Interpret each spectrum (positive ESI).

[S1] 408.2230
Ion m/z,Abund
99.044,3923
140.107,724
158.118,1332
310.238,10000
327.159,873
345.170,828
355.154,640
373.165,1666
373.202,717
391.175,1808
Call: Ion formula C18H34NO9+; adduct and structure open. This scan alone may not settle the call. RT = 6.7 min

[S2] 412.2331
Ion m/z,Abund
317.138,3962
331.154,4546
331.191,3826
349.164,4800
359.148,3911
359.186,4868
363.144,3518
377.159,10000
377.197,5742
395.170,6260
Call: Ion C21H34NO7+, likely [M+NH4]+ of C21H30O7; structure open. (p = 0.95). RT = 6.7 min.
Fragment ions: 317.138 C18H21O5+ (C3H13NO2 lost); 331.154 C19H23O5+ (C2H11NO2 lost); 331.191 C20H27O4+ (CH7NO3 lost); 349.164 C19H25O6+ (C2H9NO lost); 359.186 C21H27O5+ (2 H2O + NH3 lost); 377.197 C21H29O6+ (H2O + NH3 lost)

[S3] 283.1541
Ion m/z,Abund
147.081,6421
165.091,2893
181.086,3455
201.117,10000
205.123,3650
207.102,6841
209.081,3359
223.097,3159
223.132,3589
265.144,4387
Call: Ion C15H23O5+, likely [M+H]+ of C15H22O5; structure open. (p = 0.93). RT = 6.8 min.
Fragment ions: 147.081 C10H11O+; 165.091 C10H13O2+; 181.086 C10H13O3+; 205.123 C13H17O2+ (C2H6O3 lost); 207.102 C12H15O3+ (C3H8O2 lost); 209.081 C11H13O4+ (C4H10O lost); 223.097 C12H15O4+ (C3H8O lost); 223.132 C13H19O3+ (C2H4O2 lost); 265.144 C15H21O4+ (H2O lost)

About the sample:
Source given for the study: Ocean Environmental Samples
Acquired on: Q Exactive
Study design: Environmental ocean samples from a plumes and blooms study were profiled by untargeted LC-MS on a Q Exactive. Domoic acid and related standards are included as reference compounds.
Method: Q Exactive LC-MS
Dataset: 220420 PlumesBlooms EnvMetabOrbi
